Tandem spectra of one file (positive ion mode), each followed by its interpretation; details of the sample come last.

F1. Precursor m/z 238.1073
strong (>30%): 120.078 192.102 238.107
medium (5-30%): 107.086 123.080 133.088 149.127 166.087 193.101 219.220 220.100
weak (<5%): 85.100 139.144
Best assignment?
Fragment formulas: 192.102 C11H14NO2+, 123.080 C8H11O+, 107.086 C8H11+, 85.100 C6H13+. [M+H]+ of C12H15NO4; a weak lead is N-lactoyl-phenylalanine, CC(O)C(=O)NC(Cc1ccccc1)C(=O)O or something close to it. Observed at 168 s.
Possible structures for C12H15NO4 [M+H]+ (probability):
  N-lactoyl-phenylalanine, CC(O)C(=O)NC(Cc1ccccc1)C(=O)O, p=31%
  3-hydroxypropionyl phenylalanine, O=C(CCO)NC(Cc1ccccc1)C(=O)O, p=6%
  something else, p=63%

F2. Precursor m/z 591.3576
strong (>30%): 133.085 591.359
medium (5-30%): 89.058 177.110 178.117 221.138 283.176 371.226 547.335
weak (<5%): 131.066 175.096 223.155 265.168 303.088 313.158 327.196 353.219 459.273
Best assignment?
Fragments: 547.335 C24H51O13+, 283.176 C12H27O7+, 221.138 C10H21O5+, 133.085 C6H13O3+. [M+H]+ of C26H54O14, probably HO-PEG13-OH, OCCOCCOCCOCCOCCOCCOCCOCCOCCOCCOCCOCCOCCO. Observed at 169 s.
Possible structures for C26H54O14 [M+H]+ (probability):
  HO-PEG13-OH, OCCOCCOCCOCCOCCOCCOCCOCCOCCOCCOCCOCCOCCO, p=87%
  something else, p=13%

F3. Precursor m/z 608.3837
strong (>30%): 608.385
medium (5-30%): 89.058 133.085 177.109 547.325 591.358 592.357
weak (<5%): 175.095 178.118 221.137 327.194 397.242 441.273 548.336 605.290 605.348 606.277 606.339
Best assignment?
Ion formula probably C26H58NO14+. This scan alone may not settle the call. Observed at 169 s.

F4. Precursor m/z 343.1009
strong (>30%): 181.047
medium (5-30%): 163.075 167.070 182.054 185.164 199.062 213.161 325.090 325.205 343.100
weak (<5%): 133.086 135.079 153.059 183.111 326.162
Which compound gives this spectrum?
Ion formula probably C15H19O9+. This scan alone may not settle the call. Some main peaks are unassigned, so the spectrum may be mixed. Observed at 170 s.

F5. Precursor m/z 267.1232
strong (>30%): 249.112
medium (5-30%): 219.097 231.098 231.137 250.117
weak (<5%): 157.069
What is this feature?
Ion formula probably C14H19O5+. This scan alone may not settle the call. Observed at 175 s.

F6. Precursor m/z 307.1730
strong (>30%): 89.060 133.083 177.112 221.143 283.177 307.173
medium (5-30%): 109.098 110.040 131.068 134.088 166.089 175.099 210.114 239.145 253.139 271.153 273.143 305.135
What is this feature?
Losses from the precursor: 2 H2O to 271.153. Small ions: 89.060 C4H9O2+. Commonly read as 89.060 (polyethylene glycol unit), though other structures fit. Observed at 178 s.

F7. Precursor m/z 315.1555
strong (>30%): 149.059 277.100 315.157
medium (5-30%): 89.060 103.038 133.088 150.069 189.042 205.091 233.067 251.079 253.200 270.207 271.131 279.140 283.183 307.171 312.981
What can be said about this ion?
Ion formula probably C19H23O4+. This scan alone may not settle the call. Some main peaks are unassigned, so the spectrum may be mixed. Observed at 178 s.

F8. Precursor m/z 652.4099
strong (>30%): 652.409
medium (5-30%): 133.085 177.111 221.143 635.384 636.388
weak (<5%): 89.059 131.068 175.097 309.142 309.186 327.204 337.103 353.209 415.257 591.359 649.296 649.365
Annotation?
Fragments: 635.384 C28H59O15+, 177.111 C8H17O4+, 133.085 C6H13O3+, 89.059 C4H9O2+. [M+NH4]+ of C28H58O15, probably HO-PEG14-OH, OCCOCCOCCOCCOCCOCCOCCOCCOCCOCCOCCOCCOCCOCCO. Class: Organooxygen compounds. Observed at 179 s.
Possible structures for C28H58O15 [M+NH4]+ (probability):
  HO-PEG14-OH, OCCOCCOCCOCCOCCOCCOCCOCCOCCOCCOCCOCCOCCOCCO, p=79%
  something else, p=21%

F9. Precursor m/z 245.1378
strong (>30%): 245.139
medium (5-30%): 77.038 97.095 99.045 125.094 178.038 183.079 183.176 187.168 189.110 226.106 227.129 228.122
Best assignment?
Ion formula probably C12H21O5+. This scan alone may not settle the call. Observed at 181 s.

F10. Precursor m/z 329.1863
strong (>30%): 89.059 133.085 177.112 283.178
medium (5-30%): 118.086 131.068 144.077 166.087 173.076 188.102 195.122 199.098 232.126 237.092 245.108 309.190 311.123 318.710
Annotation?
Ion formula probably C19H25N2O3+. This scan alone may not settle the call. Observed at 182 s.

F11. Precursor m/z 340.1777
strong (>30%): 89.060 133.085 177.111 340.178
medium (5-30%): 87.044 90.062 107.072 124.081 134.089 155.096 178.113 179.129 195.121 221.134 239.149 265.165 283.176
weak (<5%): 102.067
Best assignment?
Ion formula probably C14H30NO6S+. This scan alone may not settle the call. Observed at 182 s.

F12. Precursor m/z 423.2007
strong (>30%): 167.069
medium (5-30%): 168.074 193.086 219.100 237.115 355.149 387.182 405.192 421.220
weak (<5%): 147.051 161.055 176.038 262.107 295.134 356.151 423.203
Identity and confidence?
Main product ions: 405.192 C22H29O7+, 167.069 C9H11O3+. [M+H]+ of C22H30O8; best candidate, uncertain: 5,5'-Dimethoxysecoisolariciresinol, COc1cc(CC(CO)C(CO)Cc2cc(OC)c(O)c(OC)c2)cc(OC)c1O. Observed at 182 s.
Possible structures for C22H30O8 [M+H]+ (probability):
  5,5'-Dimethoxysecoisolariciresinol, COc1cc(CC(CO)C(CO)Cc2cc(OC)c(O)c(OC)c2)cc(OC)c1O, p=54%
  something else, p=46%

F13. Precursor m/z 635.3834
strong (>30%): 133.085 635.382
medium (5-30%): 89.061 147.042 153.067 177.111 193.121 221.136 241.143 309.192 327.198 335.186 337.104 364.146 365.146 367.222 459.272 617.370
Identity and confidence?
Fragment formulas: 177.111 C8H17O4+, 133.085 C6H13O3+. [M+H]+ of C28H58O15, probably HO-PEG14-OH, OCCOCCOCCOCCOCCOCCOCCOCCOCCOCCOCCOCCOCCOCCO. Observed at 183 s.
Possible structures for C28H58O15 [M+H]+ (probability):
  HO-PEG14-OH, OCCOCCOCCOCCOCCOCCOCCOCCOCCOCCOCCOCCOCCOCCO, p=83%
  something else, p=17%

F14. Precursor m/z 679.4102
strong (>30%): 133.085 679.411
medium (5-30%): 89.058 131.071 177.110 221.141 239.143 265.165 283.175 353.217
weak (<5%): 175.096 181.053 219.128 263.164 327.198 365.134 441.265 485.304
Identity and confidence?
Main product ions: 353.217 C16H33O8+, 283.175 C12H27O7+, 177.110 C8H17O4+, 133.085 C6H13O3+. [M+H]+ of C30H62O16, probably HO-PEG15-OH, OCCOCCOCCOCCOCCOCCOCCOCCOCCOCCOCCOCCOCCOCCOCCO. Class: Organooxygen compounds. Observed at 184 s.
Possible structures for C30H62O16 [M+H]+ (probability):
  HO-PEG15-OH, OCCOCCOCCOCCOCCOCCOCCOCCOCCOCCOCCOCCOCCOCCOCCO, p=83%
  something else, p=17%

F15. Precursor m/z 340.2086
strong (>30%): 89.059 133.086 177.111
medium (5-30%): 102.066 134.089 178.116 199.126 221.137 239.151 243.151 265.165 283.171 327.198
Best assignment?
Ion formula probably C18H30NO5+. This scan alone may not settle the call. Observed at 185 s.

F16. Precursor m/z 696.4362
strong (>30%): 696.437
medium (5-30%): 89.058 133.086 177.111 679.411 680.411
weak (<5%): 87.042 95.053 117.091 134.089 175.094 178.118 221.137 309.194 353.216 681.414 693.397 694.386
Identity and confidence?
Assigned ions: 679.411 C30H63O16+, 133.086 C6H13O3+. [M+NH4]+ of C30H62O16, probably HO-PEG15-OH, OCCOCCOCCOCCOCCOCCOCCOCCOCCOCCOCCOCCOCCOCCOCCO. Observed at 185 s.
Possible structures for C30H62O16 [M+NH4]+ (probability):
  HO-PEG15-OH, OCCOCCOCCOCCOCCOCCOCCOCCOCCOCCOCCOCCOCCOCCOCCO, p=74%
  something else, p=26%

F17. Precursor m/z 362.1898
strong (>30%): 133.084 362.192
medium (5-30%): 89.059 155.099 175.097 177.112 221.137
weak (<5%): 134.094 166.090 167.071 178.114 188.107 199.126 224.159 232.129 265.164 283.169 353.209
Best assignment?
Ion formula probably C18H29NNaO5+. Another ion of the same compound would help confirm this. Observed at 185 s.

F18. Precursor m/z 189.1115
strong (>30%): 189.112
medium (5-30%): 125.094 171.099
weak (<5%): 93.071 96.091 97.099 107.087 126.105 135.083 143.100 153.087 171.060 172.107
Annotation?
Composition C9H17O4+; not identified further. This scan alone may not settle the call. Observed at 187 s.

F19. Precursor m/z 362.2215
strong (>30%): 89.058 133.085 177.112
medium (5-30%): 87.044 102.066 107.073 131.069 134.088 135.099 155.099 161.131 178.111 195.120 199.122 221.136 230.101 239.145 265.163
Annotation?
Small ions: 87.044 C4H7O2+. Observed at 188 s.

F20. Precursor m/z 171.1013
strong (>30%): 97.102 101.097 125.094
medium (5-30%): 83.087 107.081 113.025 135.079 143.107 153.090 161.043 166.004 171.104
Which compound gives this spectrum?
Composition C9H15O3+; not identified further. This scan alone may not settle the call. Observed at 188 s.

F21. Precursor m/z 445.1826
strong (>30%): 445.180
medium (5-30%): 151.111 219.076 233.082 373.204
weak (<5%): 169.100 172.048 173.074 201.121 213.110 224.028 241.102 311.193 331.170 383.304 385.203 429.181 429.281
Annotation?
Ion formula probably C22H30NaO8+. Observed at 188 s.

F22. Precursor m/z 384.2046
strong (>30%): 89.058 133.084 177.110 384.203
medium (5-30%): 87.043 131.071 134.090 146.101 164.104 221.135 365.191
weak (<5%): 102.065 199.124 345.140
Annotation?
Small ions: 89.058 C4H9O2+, 87.043 C4H7O2+. Commonly read as 89.058 (polyethylene glycol unit), though other structures fit. Observed at 190 s.

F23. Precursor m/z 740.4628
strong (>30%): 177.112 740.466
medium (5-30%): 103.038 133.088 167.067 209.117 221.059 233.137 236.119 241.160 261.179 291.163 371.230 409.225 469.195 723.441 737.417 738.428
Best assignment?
Fragment formulas: 723.441 C32H67O17+, 177.112 C8H17O4+, 103.038 C4H7O3+. Ion formula probably C32H70NO17+. Observed at 190 s.

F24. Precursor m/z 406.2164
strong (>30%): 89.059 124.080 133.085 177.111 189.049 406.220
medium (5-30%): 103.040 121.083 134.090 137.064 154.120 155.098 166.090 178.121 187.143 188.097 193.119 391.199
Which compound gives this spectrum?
Small ions: 89.059 C4H9O2+. Commonly read as 89.059 (polyethylene glycol unit), though other structures fit. Observed at 191 s.

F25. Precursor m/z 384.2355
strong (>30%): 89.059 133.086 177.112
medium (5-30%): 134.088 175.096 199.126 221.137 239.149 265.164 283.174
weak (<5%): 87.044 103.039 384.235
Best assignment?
Ion formula probably C18H35NNaO6+. Another ion of the same compound would help confirm this. Observed at 191 s.

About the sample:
Source: Homo sapiens
Acquired on: maXis
Preparation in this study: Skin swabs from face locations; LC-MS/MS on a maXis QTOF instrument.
Treatment: Colgate facial cleanser
Material: facial skin swab
Time: day 1, 4 hours after first use
Study: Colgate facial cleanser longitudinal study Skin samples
Tags: Facial cleanser, skin, temporal
Repository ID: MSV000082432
